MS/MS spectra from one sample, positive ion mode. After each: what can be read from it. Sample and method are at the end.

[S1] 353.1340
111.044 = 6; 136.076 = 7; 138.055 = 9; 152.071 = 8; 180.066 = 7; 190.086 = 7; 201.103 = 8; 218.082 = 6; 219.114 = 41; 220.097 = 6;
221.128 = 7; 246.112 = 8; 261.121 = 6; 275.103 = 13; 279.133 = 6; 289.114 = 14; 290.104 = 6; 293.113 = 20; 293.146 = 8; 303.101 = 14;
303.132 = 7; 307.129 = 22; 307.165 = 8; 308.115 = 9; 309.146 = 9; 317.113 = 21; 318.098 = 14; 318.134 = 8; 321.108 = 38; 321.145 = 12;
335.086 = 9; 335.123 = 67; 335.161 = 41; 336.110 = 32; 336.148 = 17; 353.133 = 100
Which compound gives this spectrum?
Ion formula probably C16H21N2O7+. Retention 197 s.
Assigned peaks: 353.133 = C16H21N2O7+ (precursor); 335.123 = C16H19N2O6+ loss of H2O; 321.108 = C15H17N2O6+ loss of CH4O; 318.098 = C16H16NO6+ loss of H2O + NH3; 317.113 = C16H17N2O5+ loss of 2 H2O; 309.146 = C15H21N2O5+ loss of CO2; 307.129 = C15H19N2O5+ loss of CH2O2; 293.113 = C14H17N2O5+ loss of C2H4O2; 290.104 = C15H16NO5+ loss of CH5NO2; 275.103 = C14H15N2O4+ loss of C2H6O3; 246.112 = C14H16NO3+; 221.128 = C12H17N2O2+; 220.097 = C12H14NO3+; 219.114 = C12H15N2O2+; 218.082 = C12H12NO3+; 201.103 = C12H13N2O+; 190.086 = C11H12NO2+; 180.066 = C9H10NO3+; 152.071 = C8H10NO2+; 138.055 = C7H8NO2+; 136.076 = C8H10NO+; 111.044 = C6H7O2+

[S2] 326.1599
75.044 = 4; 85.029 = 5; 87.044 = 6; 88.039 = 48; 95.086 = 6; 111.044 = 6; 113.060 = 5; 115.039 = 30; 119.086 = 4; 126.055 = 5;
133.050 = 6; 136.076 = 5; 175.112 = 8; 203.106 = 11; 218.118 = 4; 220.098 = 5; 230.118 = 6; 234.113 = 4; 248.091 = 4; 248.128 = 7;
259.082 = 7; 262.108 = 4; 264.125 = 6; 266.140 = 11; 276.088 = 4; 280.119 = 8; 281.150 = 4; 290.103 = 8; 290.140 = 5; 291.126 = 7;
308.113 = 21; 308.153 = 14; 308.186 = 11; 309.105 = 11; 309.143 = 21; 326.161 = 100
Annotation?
C16H24NO6+; most likely C16H23NO6 as [M+H]+. No structure assigned. Retention 197 s.
Assigned peaks: 326.161 = C16H24NO6+ (precursor); 280.119 = C14H18NO5+ loss of C2H6O; 266.140 = C14H20NO4+ loss of C2H4O2; 262.108 = C14H16NO4+ loss of C2H8O2; 248.128 = C14H18NO3+ loss of C2H6O3; 248.091 = C13H14NO4+ loss of C3H10O2; 234.113 = C13H16NO3+ loss of C3H8O3; 230.118 = C14H16NO2+ loss of C2H8O4; 218.118 = C13H16NO2+; 203.106 = C13H15O2+; 175.112 = C12H15O+; 136.076 = C8H10NO+; 133.050 = C5H9O4+; 126.055 = C6H8NO2+; 119.086 = C9H11+; 115.039 = C5H7O3+; 113.060 = C6H9O2+; 111.044 = C6H7O2+; 95.086 = C7H11+; 88.039 = C3H6NO2+; 87.044 = C4H7O2+; 85.029 = C4H5O2+; 75.044 = C3H7O2+

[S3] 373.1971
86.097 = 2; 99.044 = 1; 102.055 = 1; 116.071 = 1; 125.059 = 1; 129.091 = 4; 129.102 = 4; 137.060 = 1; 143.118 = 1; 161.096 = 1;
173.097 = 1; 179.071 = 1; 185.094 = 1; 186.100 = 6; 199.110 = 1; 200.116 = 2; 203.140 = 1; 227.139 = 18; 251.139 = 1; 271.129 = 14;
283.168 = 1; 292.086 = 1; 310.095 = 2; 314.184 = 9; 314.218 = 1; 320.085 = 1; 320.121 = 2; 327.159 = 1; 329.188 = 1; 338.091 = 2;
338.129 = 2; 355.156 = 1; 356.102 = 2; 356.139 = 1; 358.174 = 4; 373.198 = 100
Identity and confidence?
Losses from the precursor: C6H10O4 to 227.139. Low-mass fragments fit 143.118 C7H15N2O+, 137.060 C8H9O2+, 129.102 C6H13N2O+, 129.091 C7H13O2+, 116.071 C5H10NO2+, 86.097 C5H12N+. Ranked ion formulas (unconfirmed): C17H29N2O7+ 0.46. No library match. Retention 201 s.

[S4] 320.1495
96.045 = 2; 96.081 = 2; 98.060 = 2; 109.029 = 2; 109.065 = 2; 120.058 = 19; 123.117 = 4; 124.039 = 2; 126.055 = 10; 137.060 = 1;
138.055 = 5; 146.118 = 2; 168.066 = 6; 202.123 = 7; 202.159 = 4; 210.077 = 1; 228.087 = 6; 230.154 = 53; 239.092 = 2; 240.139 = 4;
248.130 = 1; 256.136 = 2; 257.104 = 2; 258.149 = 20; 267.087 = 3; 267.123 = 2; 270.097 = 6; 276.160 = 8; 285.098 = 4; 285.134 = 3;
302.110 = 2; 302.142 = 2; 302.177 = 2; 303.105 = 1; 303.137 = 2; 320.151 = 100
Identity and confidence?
Ion formula probably C17H22NO5+. Retention 194 s.
Assigned peaks: 320.151 = C17H22NO5+ (precursor); 276.160 = C16H22NO3+ loss of CO2; 267.123 = C14H19O5+ loss of C3H3N; 258.149 = C16H20NO2+ loss of CH2O3; 240.139 = C16H18NO+ loss of CH4O4; 239.092 = C12H15O5+ loss of C5H7N; 230.154 = C15H20NO+ loss of C2H2O4; 228.087 = C10H14NO5+ loss of C7H8; 202.159 = C14H20N+; 202.123 = C13H16NO+; 168.066 = C8H10NO3+; 138.055 = C7H8NO2+; 126.055 = C6H8NO2+; 123.117 = C9H15+; 120.058 = C8H8O+•; 98.060 = C5H8NO+; 96.081 = C6H10N+

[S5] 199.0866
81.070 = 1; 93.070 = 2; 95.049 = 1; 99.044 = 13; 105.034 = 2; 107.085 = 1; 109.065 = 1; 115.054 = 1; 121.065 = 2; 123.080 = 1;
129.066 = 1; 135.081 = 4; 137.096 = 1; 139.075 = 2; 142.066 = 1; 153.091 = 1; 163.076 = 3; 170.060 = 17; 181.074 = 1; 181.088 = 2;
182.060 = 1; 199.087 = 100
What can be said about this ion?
C12H11N2O+; most likely C12H10N2O as [M+H]+. No structure assigned. Retention 209 s.

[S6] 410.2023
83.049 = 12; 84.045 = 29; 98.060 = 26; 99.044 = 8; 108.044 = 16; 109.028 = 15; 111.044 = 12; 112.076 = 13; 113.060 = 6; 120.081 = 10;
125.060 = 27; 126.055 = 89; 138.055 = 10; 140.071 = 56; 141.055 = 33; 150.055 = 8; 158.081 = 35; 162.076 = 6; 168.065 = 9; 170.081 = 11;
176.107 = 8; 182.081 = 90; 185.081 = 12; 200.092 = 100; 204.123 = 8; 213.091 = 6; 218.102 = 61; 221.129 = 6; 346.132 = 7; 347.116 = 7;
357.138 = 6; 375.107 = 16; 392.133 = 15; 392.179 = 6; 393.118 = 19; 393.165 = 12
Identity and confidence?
Ranked ion formulas (unconfirmed): C17H32NO10+ 0.82. Assuming C17H32NO10+: fragment formulas: 218.102 C9H16NO5+, 213.091 C14H13O2+, 204.123 C9H18NO4+, 200.092 C9H14NO4+, 185.081 C9H13O4+, 182.081 C9H12NO3+, 176.107 C11H14NO+, 170.081 C8H12NO3+, 168.065 C8H10NO3+, 162.076 C6H12NO4+, 158.081 C7H12NO3+, 150.055 C8H8NO2+, 141.055 C7H9O3+, 125.060 C7H9O2+, 113.060 C6H9O2+, 111.044 C6H7O2+, 109.028 C6H5O2+, 99.044 C5H7O2+, 83.049 C5H7O+. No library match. Retention 209 s.

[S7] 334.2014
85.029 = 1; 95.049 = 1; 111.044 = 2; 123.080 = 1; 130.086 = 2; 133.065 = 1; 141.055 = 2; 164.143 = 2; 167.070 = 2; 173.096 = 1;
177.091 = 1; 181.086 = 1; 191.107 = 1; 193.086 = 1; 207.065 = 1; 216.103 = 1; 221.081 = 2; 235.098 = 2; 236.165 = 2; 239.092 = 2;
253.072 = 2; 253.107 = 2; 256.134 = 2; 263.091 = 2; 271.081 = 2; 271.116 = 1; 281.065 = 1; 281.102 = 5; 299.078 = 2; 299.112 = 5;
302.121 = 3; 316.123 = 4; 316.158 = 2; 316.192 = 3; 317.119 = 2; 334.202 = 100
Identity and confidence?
Ion formula probably C19H28NO4+. Retention 204 s.

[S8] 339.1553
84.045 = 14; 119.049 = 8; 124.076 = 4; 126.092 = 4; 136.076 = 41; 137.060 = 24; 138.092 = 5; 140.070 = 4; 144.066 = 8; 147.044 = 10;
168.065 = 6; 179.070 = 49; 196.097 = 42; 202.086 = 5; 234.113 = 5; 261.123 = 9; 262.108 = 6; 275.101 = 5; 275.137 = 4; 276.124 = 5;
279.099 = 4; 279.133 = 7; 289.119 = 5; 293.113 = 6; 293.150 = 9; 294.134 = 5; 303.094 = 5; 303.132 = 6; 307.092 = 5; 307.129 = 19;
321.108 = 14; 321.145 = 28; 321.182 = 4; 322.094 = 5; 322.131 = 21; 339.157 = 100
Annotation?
Tentatively COC(=O)C(N)CCC(=O)NC(Cc1ccc(O)cc1)C(=O)OC or a related isomer (C16H22N2O6, [M+H]+). Likely class: Carboxylic acids and derivatives. Retention 209 s.
Candidates for C16H22N2O6 [M+H]+, with the chance of each: COC(=O)C(N)CCC(=O)NC(Cc1ccc(O)cc1)C(=O)OC: 27%; something else: 73%
Assigned peaks: 339.157 = C16H23N2O6+ (precursor); 321.145 = C16H21N2O5+ loss of H2O; 307.129 = C15H19N2O5+ loss of CH4O; 294.134 = C15H20NO5+ loss of CH3NO; 293.150 = C15H21N2O4+ loss of CH2O2; 293.113 = C14H17N2O5+ loss of C2H6O; 289.119 = C15H17N2O4+ loss of CH6O2; 279.133 = C14H19N2O4+ loss of C2H4O2; 279.099 = C13H15N2O5+ loss of C3H8O; 276.124 = C15H18NO4+ loss of CH5NO2; 262.108 = C14H16NO4+ loss of C2H7NO2; 261.123 = C14H17N2O3+ loss of C2H6O3; 234.113 = C13H16NO3+; 202.086 = C12H12NO2+; 196.097 = C10H14NO3+; 179.070 = C10H11O3+; 168.065 = C8H10NO3+; 147.044 = C9H7O2+; 144.066 = C6H10NO3+; 140.070 = C7H10NO2+; 138.092 = C8H12NO+; 137.060 = C8H9O2+; 136.076 = C8H10NO+; 126.092 = C7H12NO+; 124.076 = C7H10NO+; 119.049 = C8H7O+; 84.045 = C4H6NO+

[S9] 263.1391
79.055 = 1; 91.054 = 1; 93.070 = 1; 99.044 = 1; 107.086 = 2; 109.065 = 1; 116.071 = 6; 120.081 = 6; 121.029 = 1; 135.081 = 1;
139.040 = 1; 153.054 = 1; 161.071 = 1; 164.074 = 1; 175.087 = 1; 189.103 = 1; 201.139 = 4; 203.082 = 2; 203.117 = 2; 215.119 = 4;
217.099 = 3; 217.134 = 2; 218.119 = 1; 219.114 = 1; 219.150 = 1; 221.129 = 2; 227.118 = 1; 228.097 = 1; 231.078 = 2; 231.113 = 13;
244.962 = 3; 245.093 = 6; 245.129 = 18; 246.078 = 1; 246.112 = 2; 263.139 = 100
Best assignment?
C14H19N2O3+; most likely C14H18N2O3 as [M+H]+. No structure assigned. Retention 207 s.
Assigned peaks: 263.139 = C14H19N2O3+ (precursor); 246.112 = C14H16NO3+ loss of NH3; 245.129 = C14H17N2O2+ loss of H2O; 231.113 = C13H15N2O2+ loss of CH4O; 227.118 = C14H15N2O+ loss of 2 H2O; 221.129 = C12H17N2O2+ loss of C2H2O; 219.150 = C13H19N2O+ loss of CO2; 219.114 = C12H15N2O2+ loss of C2H4O; 218.119 = C13H16NO2+ loss of CH3NO; 217.134 = C13H17N2O+ loss of CH2O2; 215.119 = C13H15N2O+ loss of CH4O2; 203.082 = C11H11N2O2+ loss of C3H8O; 201.139 = C13H17N2+ loss of CH2O3; 189.103 = C11H13N2O+ loss of C3H6O2; 175.087 = C10H11N2O+ loss of C4H8O2; 161.071 = C9H9N2O+; 153.054 = C8H9O3+; 139.040 = C7H7O3+; 135.081 = C9H11O+; 121.029 = C7H5O2+; 120.081 = C8H10N+; 116.071 = C5H10NO2+; 109.065 = C7H9O+; 107.086 = C8H11+; 99.044 = C5H7O2+; 93.070 = C7H9+; 91.054 = C7H7+; 79.055 = C6H7+

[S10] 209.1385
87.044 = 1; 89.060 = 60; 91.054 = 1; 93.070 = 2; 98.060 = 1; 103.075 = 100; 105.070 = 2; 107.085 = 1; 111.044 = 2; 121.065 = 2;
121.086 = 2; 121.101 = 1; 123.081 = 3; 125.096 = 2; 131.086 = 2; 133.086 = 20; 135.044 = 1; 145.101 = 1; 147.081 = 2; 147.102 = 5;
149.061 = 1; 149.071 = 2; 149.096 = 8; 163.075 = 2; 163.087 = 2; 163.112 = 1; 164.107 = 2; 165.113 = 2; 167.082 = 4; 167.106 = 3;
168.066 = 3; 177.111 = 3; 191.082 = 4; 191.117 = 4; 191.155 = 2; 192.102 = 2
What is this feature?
Likely COCCOCCOCCOCCO (C9H20O5, [M+H]+). Likely class: Organooxygen compounds. Retention 196 s.
Candidates for C9H20O5 [M+H]+, with the chance of each: COCCOCCOCCOCCO: 81%; something else: 19%
Assigned peaks: 147.102 = C7H15O3+ from *CCOCCOCCOC; 133.086 = C6H13O3+ loss of C3H8O2; 103.075 = C5H11O2+ from *CCOCCOC; 89.060 = C4H9O2+

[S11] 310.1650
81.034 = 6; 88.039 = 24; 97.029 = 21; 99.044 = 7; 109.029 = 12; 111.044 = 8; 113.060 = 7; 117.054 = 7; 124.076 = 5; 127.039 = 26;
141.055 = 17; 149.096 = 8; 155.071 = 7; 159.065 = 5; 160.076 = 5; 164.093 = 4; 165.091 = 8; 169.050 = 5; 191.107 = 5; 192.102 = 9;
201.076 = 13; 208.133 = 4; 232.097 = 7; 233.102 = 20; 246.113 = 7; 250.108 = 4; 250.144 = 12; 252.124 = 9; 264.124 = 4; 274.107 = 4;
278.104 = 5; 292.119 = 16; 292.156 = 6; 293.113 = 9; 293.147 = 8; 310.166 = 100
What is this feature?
Ion formula probably C16H24NO5+. Retention 200 s.
Assigned peaks: 310.166 = C16H24NO5+ (precursor); 264.124 = C14H18NO4+ loss of C2H6O; 252.124 = C13H18NO4+ loss of C3H6O; 250.144 = C14H20NO3+ loss of C2H4O2; 250.108 = C13H16NO4+ loss of C3H8O; 246.113 = C14H16NO3+ loss of C2H8O2; 232.097 = C13H14NO3+ loss of C3H10O2; 208.133 = C12H18NO2+; 201.076 = C9H13O5+; 192.102 = C11H14NO2+; 191.107 = C12H15O2+; 169.050 = C8H9O4+; 165.091 = C10H13O2+; 160.076 = C10H10NO+; 159.065 = C7H11O4+; 155.071 = C8H11O3+; 149.096 = C10H13O+; 141.055 = C7H9O3+; 127.039 = C6H7O3+; 124.076 = C7H10NO+; 117.054 = C5H9O3+; 113.060 = C6H9O2+; 111.044 = C6H7O2+; 109.029 = C6H5O2+; 99.044 = C5H7O2+; 97.029 = C5H5O2+; 88.039 = C3H6NO2+; 81.034 = C5H5O+

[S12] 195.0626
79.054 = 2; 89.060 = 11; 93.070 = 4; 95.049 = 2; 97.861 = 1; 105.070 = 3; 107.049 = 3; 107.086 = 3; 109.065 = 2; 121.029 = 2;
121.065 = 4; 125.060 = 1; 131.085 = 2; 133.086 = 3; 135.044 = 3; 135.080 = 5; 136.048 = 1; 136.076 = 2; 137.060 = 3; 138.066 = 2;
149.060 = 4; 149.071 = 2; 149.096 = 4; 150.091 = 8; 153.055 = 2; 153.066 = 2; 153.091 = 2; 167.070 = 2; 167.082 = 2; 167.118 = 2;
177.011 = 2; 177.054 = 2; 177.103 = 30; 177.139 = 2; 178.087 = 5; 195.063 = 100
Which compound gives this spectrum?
C8H12NaO4+; most likely C8H12O4 as [M+Na]+. No structure assigned. Retention 207 s.

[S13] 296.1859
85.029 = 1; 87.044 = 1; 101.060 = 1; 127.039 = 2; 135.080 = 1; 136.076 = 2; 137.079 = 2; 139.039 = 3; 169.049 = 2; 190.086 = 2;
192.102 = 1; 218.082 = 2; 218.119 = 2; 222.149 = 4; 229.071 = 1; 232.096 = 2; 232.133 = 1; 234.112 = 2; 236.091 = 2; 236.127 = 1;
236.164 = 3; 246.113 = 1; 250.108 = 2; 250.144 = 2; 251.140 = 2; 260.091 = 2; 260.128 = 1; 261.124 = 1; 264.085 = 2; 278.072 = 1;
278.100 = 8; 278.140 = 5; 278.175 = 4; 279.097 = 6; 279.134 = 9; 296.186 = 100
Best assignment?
Ion formula probably C16H26NO4+. Retention 197 s.

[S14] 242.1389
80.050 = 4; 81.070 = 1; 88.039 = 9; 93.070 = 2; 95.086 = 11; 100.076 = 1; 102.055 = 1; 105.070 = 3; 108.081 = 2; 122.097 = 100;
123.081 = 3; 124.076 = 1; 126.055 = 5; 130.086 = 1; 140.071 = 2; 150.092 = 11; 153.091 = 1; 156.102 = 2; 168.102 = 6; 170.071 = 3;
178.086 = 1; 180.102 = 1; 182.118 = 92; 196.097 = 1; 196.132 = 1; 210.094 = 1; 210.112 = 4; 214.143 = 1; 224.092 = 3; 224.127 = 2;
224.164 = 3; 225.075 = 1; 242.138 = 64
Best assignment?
Tentatively C=C(C)C1CNC(C(=O)OC)C1CC(=O)OC (C12H19NO4, [M+H]+). Likely class: Carboxylic acids and derivatives. Retention 206 s.
Candidates for C12H19NO4 [M+H]+, with the chance of each: C=C(C)C1CNC(C(=O)OC)C1CC(=O)OC: 63%; something else: 37%
Assigned peaks: 242.138 = C12H20NO4+ (precursor); 182.118 = C10H16NO2+ loss of C2H4O2; 168.102 = C9H14NO2+ loss of C3H6O2; 150.092 = C9H12NO+ loss of C3H8O3; 126.055 = C6H8NO2+; 122.097 = C8H12N+; 95.086 = C7H11+; 88.039 = C3H6NO2+; 80.050 = C5H6N+

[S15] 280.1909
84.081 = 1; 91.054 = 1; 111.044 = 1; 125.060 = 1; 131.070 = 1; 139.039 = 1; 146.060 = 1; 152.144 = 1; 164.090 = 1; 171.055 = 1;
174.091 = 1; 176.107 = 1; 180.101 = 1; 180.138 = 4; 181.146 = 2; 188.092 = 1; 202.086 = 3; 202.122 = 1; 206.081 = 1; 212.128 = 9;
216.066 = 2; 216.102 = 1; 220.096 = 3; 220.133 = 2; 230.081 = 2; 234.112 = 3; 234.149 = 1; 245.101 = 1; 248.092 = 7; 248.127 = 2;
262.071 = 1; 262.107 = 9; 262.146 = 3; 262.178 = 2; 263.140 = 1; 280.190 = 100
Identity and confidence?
Ion formula probably C16H26NO3+. Retention 210 s.

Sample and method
Source given for the study: environmental samples
Study design: Interlaboratory comparison of LC-MS/MS analysis of marine dissolved organic matter (PPL solid-phase extracted) and algae extracts. Several labs analysed the same sample set: seawater DOM (M), algae extract (A) and algae-DOM mixtures (A5M, A15M, A45M).
Extract: PPL solid-phase extraction
Material: algae extract 5% in marine DOM
Method: laboratory 1
Study: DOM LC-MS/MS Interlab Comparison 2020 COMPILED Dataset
